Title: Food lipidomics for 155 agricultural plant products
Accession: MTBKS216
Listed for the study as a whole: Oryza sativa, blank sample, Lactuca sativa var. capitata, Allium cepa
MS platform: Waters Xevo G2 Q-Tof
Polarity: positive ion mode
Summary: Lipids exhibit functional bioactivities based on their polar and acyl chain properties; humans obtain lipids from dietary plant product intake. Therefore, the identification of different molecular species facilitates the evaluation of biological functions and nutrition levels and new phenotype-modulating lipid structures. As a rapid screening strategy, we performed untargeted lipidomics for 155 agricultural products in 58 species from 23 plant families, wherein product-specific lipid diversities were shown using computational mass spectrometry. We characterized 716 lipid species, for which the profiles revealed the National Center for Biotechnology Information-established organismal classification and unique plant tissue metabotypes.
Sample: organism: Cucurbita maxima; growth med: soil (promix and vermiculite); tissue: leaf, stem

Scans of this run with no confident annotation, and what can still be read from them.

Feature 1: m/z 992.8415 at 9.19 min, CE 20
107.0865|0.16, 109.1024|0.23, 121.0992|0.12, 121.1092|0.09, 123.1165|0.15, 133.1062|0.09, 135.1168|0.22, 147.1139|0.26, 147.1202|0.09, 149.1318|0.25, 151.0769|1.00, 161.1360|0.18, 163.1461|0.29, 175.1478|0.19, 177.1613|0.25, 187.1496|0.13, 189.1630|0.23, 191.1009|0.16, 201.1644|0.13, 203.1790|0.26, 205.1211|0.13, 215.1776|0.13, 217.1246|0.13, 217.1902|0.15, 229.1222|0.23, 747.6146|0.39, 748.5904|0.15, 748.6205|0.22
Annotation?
Fragments with one fitting formula: 109.1024 C8H13+, 107.0865 C8H11+.

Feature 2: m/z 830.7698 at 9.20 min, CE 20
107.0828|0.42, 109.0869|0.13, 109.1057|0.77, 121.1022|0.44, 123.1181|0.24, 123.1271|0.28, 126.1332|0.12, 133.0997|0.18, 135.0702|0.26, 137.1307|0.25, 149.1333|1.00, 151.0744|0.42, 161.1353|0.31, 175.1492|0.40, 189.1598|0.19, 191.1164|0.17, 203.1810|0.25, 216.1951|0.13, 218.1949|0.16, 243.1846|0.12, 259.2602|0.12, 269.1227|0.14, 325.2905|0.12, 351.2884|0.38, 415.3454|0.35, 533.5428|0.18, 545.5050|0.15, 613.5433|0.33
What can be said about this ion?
Fragments with one fitting formula: 149.1333 C11H17+, 123.1181 C9H15+.

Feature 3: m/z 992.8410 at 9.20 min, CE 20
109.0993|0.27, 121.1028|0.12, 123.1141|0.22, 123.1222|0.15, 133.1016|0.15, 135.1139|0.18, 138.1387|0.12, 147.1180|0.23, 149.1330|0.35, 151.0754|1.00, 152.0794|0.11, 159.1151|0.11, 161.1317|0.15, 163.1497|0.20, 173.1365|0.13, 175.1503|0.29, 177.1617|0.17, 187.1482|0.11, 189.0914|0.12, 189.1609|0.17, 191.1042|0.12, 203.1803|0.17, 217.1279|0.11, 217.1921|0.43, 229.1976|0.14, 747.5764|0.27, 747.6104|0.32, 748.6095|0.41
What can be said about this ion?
Fragments with one fitting formula: 163.1497 C12H19+, 149.1330 C11H17+, 133.1016 C10H13+.

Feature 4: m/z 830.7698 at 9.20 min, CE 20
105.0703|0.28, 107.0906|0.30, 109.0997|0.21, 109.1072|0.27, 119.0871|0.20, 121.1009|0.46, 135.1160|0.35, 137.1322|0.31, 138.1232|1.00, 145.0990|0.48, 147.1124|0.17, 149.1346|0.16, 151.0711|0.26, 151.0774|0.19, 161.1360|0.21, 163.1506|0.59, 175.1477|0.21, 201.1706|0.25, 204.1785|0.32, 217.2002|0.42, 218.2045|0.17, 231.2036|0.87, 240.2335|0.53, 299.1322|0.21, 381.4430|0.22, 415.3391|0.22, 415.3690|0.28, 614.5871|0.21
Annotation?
Fragments with one fitting formula: 105.0703 C8H9+.

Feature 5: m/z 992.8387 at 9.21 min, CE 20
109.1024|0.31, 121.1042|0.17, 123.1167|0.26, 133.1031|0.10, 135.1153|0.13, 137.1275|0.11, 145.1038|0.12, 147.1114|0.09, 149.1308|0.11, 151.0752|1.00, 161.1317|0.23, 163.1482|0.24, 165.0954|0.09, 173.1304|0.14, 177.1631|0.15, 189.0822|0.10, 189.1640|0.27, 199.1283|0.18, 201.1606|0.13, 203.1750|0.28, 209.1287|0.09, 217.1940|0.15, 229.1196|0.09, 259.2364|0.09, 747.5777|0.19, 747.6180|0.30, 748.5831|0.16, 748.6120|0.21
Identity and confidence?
Fragments with one fitting formula: 147.1114 C6H15N2O2+, 109.1024 C8H13+.

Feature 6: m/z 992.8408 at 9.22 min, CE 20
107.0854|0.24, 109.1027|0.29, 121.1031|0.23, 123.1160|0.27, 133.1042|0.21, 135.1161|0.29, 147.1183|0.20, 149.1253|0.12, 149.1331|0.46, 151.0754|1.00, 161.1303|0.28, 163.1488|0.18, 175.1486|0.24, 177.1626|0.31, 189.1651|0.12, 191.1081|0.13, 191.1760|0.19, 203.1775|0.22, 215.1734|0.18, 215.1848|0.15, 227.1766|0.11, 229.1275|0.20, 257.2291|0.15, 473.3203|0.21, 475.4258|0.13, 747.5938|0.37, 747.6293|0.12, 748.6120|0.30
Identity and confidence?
Fragments with one fitting formula: 163.1488 C12H19+, 149.1331 C11H17+, 109.1027 C8H13+.

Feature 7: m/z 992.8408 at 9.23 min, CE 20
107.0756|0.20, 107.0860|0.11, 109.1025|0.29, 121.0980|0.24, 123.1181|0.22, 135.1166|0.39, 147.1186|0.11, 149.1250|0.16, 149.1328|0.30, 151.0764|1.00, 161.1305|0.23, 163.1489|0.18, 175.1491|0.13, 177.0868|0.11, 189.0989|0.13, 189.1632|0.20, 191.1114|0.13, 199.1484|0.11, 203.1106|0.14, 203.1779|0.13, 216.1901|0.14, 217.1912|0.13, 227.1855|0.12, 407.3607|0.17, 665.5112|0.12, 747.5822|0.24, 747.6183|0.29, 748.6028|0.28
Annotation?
Fragments with one fitting formula: 163.1489 C12H19+, 123.1181 C9H15+, 109.1025 C8H13+, 107.0860 C8H11+.

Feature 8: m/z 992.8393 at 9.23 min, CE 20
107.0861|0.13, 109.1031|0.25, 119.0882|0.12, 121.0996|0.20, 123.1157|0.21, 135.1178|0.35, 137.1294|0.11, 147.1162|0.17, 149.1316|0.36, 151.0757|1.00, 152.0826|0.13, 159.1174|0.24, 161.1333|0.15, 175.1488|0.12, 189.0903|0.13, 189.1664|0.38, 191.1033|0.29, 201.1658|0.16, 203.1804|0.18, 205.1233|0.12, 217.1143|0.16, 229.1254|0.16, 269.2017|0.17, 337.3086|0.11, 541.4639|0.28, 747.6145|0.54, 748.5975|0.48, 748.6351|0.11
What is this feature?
Fragments with one fitting formula: 159.1174 C12H15+, 135.1178 C10H15+, 107.0861 C8H11+.

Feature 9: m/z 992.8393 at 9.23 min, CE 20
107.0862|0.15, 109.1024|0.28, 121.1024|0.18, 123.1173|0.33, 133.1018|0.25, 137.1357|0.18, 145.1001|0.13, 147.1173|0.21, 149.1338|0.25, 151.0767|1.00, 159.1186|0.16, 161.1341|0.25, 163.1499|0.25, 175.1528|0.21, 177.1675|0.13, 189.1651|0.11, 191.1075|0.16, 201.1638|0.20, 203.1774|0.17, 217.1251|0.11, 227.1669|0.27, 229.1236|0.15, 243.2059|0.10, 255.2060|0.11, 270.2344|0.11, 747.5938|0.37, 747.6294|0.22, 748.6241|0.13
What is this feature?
Fragments with one fitting formula: 163.1499 C12H19+, 149.1338 C11H17+, 133.1018 C10H13+, 123.1173 C9H15+, 109.1024 C8H13+.

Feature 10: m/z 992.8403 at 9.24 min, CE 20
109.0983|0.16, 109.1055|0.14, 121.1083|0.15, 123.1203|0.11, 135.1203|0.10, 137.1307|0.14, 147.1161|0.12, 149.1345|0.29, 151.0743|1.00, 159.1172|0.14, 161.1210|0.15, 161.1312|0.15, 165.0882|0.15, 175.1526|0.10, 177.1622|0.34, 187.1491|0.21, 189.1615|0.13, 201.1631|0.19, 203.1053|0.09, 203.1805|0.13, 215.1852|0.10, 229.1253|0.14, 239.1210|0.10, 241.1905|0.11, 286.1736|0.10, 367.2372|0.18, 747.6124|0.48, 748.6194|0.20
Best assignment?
Unknown.

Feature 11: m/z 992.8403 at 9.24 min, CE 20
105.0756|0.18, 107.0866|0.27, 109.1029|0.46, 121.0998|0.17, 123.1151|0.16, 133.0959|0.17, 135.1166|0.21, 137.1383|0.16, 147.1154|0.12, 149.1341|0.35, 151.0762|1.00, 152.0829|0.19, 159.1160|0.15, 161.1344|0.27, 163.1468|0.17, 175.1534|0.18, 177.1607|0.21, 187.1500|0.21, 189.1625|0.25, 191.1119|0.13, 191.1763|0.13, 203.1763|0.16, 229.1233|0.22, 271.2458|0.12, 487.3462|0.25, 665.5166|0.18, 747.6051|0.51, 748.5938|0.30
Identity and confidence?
Fragments with one fitting formula: 149.1341 C11H17+, 133.0959 C5H13N2O2+, 109.1029 C8H13+, 107.0866 C8H11+.

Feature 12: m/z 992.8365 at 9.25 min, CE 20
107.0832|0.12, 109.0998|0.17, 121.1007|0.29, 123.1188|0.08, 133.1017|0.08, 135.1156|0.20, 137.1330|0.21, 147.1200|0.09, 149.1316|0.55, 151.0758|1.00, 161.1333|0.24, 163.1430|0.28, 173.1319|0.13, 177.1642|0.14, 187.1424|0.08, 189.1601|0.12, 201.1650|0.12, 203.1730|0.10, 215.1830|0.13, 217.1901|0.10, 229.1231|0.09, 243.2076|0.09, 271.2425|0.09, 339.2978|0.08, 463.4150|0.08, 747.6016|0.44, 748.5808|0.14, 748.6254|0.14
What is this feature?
Fragments with one fitting formula: 137.1330 C10H17+, 133.1017 C10H13+.

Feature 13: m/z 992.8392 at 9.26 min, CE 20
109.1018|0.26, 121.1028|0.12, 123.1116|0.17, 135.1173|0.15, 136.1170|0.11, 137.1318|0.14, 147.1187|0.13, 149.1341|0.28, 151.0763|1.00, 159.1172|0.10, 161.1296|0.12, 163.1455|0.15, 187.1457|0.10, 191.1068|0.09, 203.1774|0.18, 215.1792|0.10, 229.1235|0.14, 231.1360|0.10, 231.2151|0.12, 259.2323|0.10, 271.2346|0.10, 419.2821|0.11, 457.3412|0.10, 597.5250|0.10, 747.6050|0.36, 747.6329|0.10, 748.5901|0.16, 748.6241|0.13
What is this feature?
Fragments with one fitting formula: 149.1341 C11H17+, 135.1173 C10H15+, 109.1018 C8H13+.

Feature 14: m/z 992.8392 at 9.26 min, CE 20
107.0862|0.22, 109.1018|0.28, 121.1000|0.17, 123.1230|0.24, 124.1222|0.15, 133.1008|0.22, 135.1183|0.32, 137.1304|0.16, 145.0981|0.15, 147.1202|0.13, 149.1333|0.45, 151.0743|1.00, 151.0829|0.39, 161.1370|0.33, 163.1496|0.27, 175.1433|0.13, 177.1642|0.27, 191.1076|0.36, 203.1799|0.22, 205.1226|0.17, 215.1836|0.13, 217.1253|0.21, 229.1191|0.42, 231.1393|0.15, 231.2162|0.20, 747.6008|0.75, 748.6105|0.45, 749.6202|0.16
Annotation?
Fragments with one fitting formula: 163.1496 C12H19+, 149.1333 C11H17+, 135.1183 C10H15+, 109.1018 C8H13+, 107.0862 C8H11+.

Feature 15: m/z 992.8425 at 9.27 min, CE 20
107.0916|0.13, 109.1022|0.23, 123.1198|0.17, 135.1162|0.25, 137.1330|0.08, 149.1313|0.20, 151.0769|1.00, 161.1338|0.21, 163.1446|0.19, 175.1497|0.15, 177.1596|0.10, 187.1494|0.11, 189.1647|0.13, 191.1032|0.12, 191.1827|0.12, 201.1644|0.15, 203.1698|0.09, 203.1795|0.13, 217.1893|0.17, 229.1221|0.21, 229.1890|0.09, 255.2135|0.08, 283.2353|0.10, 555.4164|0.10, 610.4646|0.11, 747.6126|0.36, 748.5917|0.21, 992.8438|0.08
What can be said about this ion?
Fragments with one fitting formula: 137.1330 C10H17+, 109.1022 C8H13+.

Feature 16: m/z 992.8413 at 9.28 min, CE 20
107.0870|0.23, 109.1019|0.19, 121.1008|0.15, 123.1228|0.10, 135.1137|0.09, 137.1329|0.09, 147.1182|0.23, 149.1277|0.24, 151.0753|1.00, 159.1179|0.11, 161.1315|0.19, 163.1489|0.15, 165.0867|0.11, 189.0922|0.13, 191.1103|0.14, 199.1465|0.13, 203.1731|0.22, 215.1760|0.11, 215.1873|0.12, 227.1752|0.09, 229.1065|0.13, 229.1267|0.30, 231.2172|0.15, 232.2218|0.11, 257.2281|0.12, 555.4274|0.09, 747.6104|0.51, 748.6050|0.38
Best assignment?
Fragments with one fitting formula: 163.1489 C12H19+, 137.1329 C10H17+, 109.1019 C8H13+, 107.0870 C8H11+.

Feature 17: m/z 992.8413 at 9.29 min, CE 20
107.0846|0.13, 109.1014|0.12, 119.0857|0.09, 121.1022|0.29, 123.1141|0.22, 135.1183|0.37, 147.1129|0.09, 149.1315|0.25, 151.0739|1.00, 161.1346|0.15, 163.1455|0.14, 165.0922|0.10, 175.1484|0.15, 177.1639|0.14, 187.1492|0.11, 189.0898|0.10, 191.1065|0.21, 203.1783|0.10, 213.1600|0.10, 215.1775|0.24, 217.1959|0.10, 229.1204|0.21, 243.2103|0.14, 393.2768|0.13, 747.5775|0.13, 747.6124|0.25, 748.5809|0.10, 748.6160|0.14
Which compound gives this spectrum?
Fragments with one fitting formula: 135.1183 C10H15+.

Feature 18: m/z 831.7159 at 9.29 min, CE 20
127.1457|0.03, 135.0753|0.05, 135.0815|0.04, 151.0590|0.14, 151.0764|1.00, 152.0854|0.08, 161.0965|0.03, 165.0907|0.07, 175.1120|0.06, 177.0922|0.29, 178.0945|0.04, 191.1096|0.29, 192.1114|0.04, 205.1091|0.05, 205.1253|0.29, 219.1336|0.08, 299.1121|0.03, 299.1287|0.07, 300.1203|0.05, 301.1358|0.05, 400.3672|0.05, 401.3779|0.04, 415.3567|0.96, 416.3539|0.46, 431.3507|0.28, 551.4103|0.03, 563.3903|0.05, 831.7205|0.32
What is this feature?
Best ion formula, uncertain: C56H95O4+.

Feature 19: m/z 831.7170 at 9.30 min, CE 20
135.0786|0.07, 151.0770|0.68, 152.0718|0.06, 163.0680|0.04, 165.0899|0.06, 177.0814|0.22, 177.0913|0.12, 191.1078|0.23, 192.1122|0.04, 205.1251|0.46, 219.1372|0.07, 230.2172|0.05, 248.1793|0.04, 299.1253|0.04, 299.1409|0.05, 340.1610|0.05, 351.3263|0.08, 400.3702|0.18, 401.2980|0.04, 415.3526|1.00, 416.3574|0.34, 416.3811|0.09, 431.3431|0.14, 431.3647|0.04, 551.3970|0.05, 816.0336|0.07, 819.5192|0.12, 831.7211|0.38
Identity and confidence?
Best ion formula, uncertain: C56H95O4+. A better scan would help confirm this.
